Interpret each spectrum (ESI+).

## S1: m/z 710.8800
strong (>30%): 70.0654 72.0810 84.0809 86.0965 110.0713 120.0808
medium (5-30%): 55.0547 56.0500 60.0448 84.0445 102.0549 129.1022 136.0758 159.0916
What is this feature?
Low-mass fragments fit 159.0916 C10H11N2+, 136.0758 C8H10NO+, 129.1022 C6H13N2O+, 120.0808 C8H10N+, 110.0713 C5H8N3+, 102.0549 C4H8NO2+, 86.0965 C5H12N+, 84.0809 C5H10N+, 84.0445 C4H6NO+, 72.0810 C4H10N+, 70.0654 C4H8N+, 60.0448 C2H6NO+, 56.0500 C3H6N+, 55.0547 C4H7+. Eluted at 4.8 min.

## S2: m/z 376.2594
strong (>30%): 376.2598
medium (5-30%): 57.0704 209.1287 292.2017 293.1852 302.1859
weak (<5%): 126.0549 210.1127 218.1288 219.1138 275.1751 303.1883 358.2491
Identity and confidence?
Likely CC(C)(C)C(=O)Nc1cc(NC(=O)C(C)(C)C)cc(NC(=O)C(C)(C)C)c1 (C21H33N3O3, [M+H]+). Likely class: Benzene and substituted derivatives. Eluted at 5.3 min.
Peaks:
- 57.0704 C4H9+ (*C(C)(C)C)
- 126.0549 C6H8NO2+
- 209.1287 C11H17N2O2+ (C10H17NO lost)
- 210.1127 C11H16NO3+ (C10H18N2 lost)
- 218.1288 C12H16N3O+ (C9H18O2 lost)
- 219.1138 C12H15N2O2+ (C9H19NO lost)
- 275.1751 C16H23N2O2+ (*c1cc(NC(=O)C(C)(C)C)cc(NC(=O)C(C)(C)C)c1)
- 292.2017 C16H26N3O2+ (*Nc1cc(NC(=O)C(C)(C)C)cc(NC(=O)C(C)(C)C)c1)
- 293.1852 C16H25N2O3+ (C5H9N lost)
- 302.1859 C17H24N3O2+ (C4H10O lost)
- 358.2491 C21H32N3O2+ (H2O lost)
- 376.2598 precursor
Possible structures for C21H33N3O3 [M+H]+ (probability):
- CC(C)(C)C(=O)Nc1cc(NC(=O)C(C)(C)C)cc(NC(=O)C(C)(C)C)c1, p=0.76
- not listed, p=0.24

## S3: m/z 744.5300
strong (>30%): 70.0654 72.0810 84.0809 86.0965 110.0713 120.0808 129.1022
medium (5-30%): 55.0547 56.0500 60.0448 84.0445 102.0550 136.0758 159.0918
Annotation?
Low-mass fragments fit 159.0918 C10H11N2+, 136.0758 C8H10NO+, 129.1022 C6H13N2O+, 120.0808 C8H10N+, 110.0713 C5H8N3+, 102.0550 C4H8NO2+, 86.0965 C5H12N+, 84.0809 C5H10N+, 84.0445 C4H6NO+, 72.0810 C4H10N+, 70.0654 C4H8N+, 60.0448 C2H6NO+, 56.0500 C3H6N+, 55.0547 C4H7+. Eluted at 4.8 min.

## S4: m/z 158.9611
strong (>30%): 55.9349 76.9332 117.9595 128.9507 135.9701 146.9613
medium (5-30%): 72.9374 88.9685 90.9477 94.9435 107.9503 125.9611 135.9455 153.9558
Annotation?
Reads as inorganic or metal-containing ion. Eluted at 5.6 min.

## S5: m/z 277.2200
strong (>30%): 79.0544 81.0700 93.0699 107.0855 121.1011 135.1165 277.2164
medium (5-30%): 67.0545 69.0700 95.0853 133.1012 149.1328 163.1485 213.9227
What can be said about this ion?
Low-mass fragments fit 69.0700 C5H9+, 67.0545 C5H7+. Tentative formulas, best first: C15H33O2S+ (82% of fragment height). Eluted at 5.7 min.

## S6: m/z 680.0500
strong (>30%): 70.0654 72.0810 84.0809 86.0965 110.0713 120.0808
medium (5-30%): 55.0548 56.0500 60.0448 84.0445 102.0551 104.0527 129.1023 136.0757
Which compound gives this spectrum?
Low-mass fragments fit 136.0757 C8H10NO+, 129.1023 C6H13N2O+, 120.0808 C8H10N+, 110.0713 C5H8N3+, 102.0551 C4H8NO2+, 86.0965 C5H12N+, 84.0809 C5H10N+, 84.0445 C4H6NO+, 72.0810 C4H10N+, 70.0654 C4H8N+, 60.0448 C2H6NO+, 56.0500 C3H6N+, 55.0548 C4H7+. Eluted at 4.9 min.

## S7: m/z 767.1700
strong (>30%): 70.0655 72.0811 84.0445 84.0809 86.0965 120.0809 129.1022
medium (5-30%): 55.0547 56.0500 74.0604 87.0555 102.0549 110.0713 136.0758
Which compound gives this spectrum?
Low-mass fragments fit 136.0758 C8H10NO+, 129.1022 C6H13N2O+, 120.0809 C8H10N+, 110.0713 C5H8N3+, 102.0549 C4H8NO2+, 87.0555 C3H7N2O+, 86.0965 C5H12N+, 84.0809 C5H10N+, 84.0445 C4H6NO+, 74.0604 C3H8NO+, 72.0811 C4H10N+, 70.0655 C4H8N+, 56.0500 C3H6N+, 55.0547 C4H7+. Eluted at 4.8 min.

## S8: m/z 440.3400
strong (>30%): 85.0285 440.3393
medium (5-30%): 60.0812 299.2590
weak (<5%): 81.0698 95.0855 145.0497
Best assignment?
Low-mass fragments fit 85.0285 C4H5O2+, 60.0812 C3H10N+. Eluted at 5.6 min.

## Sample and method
Organism or sample type: Mus musculus
Instrument: Q Exactive
Preparation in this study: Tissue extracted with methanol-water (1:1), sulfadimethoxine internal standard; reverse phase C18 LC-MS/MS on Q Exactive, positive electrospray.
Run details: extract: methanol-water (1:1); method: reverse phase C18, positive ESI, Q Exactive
Project: ABX 3D Mouse Plates 1-16
Accession: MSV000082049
